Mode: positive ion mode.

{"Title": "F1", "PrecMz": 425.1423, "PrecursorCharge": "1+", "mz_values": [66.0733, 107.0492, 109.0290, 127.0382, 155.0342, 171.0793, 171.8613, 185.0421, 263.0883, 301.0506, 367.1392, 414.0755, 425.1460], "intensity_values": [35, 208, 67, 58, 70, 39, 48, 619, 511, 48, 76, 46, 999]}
Losses from the precursor: C6H10O5 to 263.0883. Fragments with one fitting formula: 109.0290 C6H5O2+. No confident formula. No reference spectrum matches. Observed at 165 s.

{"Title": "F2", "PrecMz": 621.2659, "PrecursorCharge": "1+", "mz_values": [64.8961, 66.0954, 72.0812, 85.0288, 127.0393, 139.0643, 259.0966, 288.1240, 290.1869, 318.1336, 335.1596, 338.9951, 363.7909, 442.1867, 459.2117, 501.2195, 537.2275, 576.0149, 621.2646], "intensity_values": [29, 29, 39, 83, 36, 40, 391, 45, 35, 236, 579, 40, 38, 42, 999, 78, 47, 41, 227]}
Losses from the precursor: C6H10O5 to 459.2117. Fragments with one fitting formula: 85.0288 C4H5O2+. No confident formula. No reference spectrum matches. Observed at 178 s.

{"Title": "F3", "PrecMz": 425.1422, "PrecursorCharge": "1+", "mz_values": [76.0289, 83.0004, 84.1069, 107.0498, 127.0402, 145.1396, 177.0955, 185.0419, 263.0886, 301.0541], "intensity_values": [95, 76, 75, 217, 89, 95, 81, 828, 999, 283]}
Likely formula C18H26O10 ([M+Na]+, ion C18H26NaO10+). Confidence 0.80. Observed at 162 s.
Peak formulas, by exact mass: 107.0498 C7H7O+; 185.0419 C6H10NaO5+; 263.0886 C12H16NaO5+; 301.0541 C10H14NaO9+

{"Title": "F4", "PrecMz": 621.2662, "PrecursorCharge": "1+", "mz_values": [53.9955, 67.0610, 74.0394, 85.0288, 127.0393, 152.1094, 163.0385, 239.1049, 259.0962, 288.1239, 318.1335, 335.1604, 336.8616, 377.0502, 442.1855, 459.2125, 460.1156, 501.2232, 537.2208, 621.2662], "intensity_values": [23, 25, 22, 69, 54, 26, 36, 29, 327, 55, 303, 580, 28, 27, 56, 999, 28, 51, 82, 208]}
Losses from the precursor: C6H10O5 to 459.2125. Fragments with one fitting formula: 127.0393 C6H7O3+, 85.0288 C4H5O2+. Candidate ion formulas, none certain: C30H41N2O12+ (score 0.14, explains 81%). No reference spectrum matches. Observed at 176 s.

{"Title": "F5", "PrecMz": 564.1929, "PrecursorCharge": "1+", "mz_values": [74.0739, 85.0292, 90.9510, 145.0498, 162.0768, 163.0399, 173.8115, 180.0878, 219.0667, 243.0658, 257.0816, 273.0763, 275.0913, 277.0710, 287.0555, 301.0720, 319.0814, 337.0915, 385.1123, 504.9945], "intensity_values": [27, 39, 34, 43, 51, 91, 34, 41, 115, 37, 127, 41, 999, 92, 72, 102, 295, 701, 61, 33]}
Likely formula C23H30O15 ([M+NH4]+, ion C23H34NO15+). Confidence 0.74. Observed at 142 s.
Peak formulas, by exact mass: 145.0498 C6H9O4+; 162.0768 C6H12NO4+; 163.0399 C9H7O3+; 180.0878 C6H14NO5+; 257.0816 C15H13O4+; 273.0763 C15H13O5+; 275.0913 C15H15O5+; 277.0710 C14H13O6+; 287.0555 C15H11O6+; 301.0720 C16H13O6+; 337.0915 C16H17O8+; 385.1123 C17H21O10+

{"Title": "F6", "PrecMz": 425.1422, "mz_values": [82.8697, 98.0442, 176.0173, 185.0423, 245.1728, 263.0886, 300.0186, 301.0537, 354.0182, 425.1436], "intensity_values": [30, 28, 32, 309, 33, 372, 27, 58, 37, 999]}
Likely formula C18H26O10 ([M+Na]+, ion C18H26NaO10+). Confidence 0.83. Observed at 161 s.
Peak formulas, by exact mass: 185.0423 C6H10NaO5+; 263.0886 C12H16NaO5+; 301.0537 C10H14NaO9+; 425.1436 C18H26NaO10+ (precursor)

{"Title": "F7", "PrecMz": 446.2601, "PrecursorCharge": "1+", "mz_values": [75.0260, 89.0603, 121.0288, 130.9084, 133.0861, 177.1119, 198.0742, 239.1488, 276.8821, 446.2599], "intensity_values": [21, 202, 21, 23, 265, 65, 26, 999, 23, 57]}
Fragments with one fitting formula: 133.0861 C6H13O3+, 89.0603 C4H9O2+. Commonly read as 133.0861 (polyethylene glycol unit), 89.0603 (polyethylene glycol unit), though other structures fit. Candidate ion formulas, none certain: C18H40NO11+ (score 0.50, explains 85%). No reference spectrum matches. Observed at 159 s.

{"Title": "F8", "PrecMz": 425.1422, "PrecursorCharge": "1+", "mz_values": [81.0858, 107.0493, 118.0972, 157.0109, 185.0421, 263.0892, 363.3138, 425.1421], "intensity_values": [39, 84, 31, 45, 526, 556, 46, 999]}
Likely formula C18H26O10 ([M+Na]+, ion C18H26NaO10+). Confidence 0.81. Observed at 169 s.
Peak formulas, by exact mass: 107.0493 C7H7O+; 157.0109 C4H6NaO5+; 185.0421 C6H10NaO5+; 263.0892 C12H16NaO5+; 425.1421 C18H26NaO10+ (precursor)

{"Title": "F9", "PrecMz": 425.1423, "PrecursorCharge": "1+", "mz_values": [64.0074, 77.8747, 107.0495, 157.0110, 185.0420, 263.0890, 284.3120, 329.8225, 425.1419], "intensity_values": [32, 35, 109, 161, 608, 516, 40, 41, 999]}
Likely formula C18H26O10 ([M+Na]+, ion C18H26NaO10+). Confidence 0.81. Observed at 168 s.
Peak formulas, by exact mass: 107.0495 C7H7O+; 157.0110 C4H6NaO5+; 185.0420 C6H10NaO5+; 263.0890 C12H16NaO5+; 425.1419 C18H26NaO10+ (precursor)

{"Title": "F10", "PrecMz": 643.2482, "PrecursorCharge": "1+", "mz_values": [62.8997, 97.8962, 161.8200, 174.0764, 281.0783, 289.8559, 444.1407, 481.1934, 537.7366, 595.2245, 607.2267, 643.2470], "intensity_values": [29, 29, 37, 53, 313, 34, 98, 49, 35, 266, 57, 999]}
Losses from the precursor: 2 H2O to 607.2267, C6H10O5 to 481.1934. Candidate ion formulas, none certain: C30H40N2NaO12+ (score 0.20, explains 70%); C36H39N2O7S+ (score 0.08, explains 70%). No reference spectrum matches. Observed at 177 s.

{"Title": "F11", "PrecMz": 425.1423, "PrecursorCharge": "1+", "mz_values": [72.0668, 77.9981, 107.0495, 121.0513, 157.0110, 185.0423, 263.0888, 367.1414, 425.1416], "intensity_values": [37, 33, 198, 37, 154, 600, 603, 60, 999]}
Likely formula C18H26O10 ([M+Na]+, ion C18H26NaO10+). Confidence 0.81. Observed at 167 s.
Peak formulas, by exact mass: 107.0495 C7H7O+; 157.0110 C4H6NaO5+; 185.0423 C6H10NaO5+; 263.0888 C12H16NaO5+; 425.1416 C18H26NaO10+ (precursor)

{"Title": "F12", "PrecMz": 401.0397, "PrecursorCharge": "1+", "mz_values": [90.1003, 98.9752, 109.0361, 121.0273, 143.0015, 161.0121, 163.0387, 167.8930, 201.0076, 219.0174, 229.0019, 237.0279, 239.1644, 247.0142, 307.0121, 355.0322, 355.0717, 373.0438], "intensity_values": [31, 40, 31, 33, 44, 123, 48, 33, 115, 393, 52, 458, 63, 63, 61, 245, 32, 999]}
Likely metal adduct ion. Confidence 0.65. Observed at 172 s.

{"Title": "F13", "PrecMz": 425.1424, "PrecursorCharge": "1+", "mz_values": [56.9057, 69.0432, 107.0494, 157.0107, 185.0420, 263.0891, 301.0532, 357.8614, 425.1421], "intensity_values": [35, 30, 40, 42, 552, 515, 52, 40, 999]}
Likely formula C18H26O10 ([M+Na]+, ion C18H26NaO10+). Confidence 0.81. Observed at 172 s.
Peak formulas, by exact mass: 107.0494 C7H7O+; 157.0107 C4H6NaO5+; 185.0420 C6H10NaO5+; 263.0891 C12H16NaO5+; 301.0532 C10H14NaO9+; 425.1421 C18H26NaO10+ (precursor)

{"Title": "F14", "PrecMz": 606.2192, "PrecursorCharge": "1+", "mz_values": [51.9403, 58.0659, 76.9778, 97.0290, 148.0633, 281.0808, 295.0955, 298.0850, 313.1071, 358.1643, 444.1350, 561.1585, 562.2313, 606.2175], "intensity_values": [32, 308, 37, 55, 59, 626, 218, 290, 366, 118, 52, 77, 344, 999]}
Likely formula C29H35NO13 ([M+H]+, ion C29H36NO13+). Confidence 0.84. Observed at 125 s.
Peak formulas, by exact mass: 58.0659 C3H8N+; 97.0290 C5H5O2+; 281.0808 C17H13O4+; 295.0955 C18H15O4+; 298.0850 C17H14O5+•; 313.1071 C18H17O5+; 358.1643 C20H24NO5+; 561.1585 C27H29O13+ (C2H7N lost); 562.2313 C28H36NO11+ (CO2 lost); 606.2175 C29H36NO13+ (precursor)

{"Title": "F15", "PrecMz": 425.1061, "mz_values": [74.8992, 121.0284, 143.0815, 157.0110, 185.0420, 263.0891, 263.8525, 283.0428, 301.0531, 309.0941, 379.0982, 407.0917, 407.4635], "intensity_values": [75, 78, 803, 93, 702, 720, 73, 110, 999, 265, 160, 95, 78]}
Fragments with one fitting formula: 143.0815 C6H11N2O2+. Candidate ion formulas, none certain: C15H17N6O9+ (score 0.26, explains 83%); C15H25N2O8S2+ (score 0.10, explains 83%). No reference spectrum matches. Observed at 175 s.

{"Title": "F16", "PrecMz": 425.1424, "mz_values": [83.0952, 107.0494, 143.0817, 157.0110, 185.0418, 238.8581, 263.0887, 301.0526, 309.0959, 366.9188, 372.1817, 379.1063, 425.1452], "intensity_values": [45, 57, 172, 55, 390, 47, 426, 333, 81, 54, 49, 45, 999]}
Losses from the precursor: C6H10O5 to 263.0887. Fragments with one fitting formula: 143.0817 C6H11N2O2+, 107.0494 C7H7O+. Candidate ion formulas, none certain: C16H21N6O8+ (score 0.23, explains 73%). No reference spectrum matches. Observed at 174 s.

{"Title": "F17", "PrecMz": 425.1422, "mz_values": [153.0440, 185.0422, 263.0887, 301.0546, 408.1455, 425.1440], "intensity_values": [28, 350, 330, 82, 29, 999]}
Likely formula C18H26O10 ([M+Na]+, ion C18H26NaO10+). Confidence 0.85. Observed at 173 s.
Peak formulas, by exact mass: 185.0422 C6H10NaO5+; 263.0887 C12H16NaO5+; 425.1440 C18H26NaO10+ (precursor)

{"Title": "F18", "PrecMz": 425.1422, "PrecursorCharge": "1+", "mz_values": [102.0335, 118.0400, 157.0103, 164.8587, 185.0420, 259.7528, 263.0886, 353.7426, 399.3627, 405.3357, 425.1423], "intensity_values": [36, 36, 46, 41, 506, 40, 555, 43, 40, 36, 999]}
Likely formula C18H26O10 ([M+Na]+, ion C18H26NaO10+). Confidence 0.79. Observed at 170 s.
Peak formulas, by exact mass: 157.0103 C4H6NaO5+; 185.0420 C6H10NaO5+; 263.0886 C12H16NaO5+; 425.1423 C18H26NaO10+ (precursor)

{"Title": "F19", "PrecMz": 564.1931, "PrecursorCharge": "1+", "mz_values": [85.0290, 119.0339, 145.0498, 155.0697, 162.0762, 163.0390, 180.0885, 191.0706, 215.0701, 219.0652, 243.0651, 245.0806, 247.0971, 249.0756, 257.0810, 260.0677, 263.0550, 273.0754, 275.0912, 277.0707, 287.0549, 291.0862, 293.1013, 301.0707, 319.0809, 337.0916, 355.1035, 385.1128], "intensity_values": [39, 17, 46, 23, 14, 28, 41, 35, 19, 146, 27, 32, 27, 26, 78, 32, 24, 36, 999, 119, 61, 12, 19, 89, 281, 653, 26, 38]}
Likely formula C23H30O15 ([M+NH4]+, ion C23H34NO15+). Confidence 0.74. Observed at 140 s.
Peak formulas, by exact mass: 145.0498 C6H9O4+; 219.0652 C12H11O4+; 257.0810 C15H13O4+; 275.0912 C15H15O5+; 277.0707 C14H13O6+; 287.0549 C15H11O6+; 301.0707 C16H13O6+; 337.0916 C16H17O8+

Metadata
Source: Nandina domestica
Acquired on: Orbitrap Fusion
Study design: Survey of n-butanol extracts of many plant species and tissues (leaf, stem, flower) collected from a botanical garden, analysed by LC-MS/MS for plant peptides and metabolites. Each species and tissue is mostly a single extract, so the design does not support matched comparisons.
Sample: setting: botanical garden, adult live plants; material: leaf
Study: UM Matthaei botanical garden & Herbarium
Keywords: Plant peptides
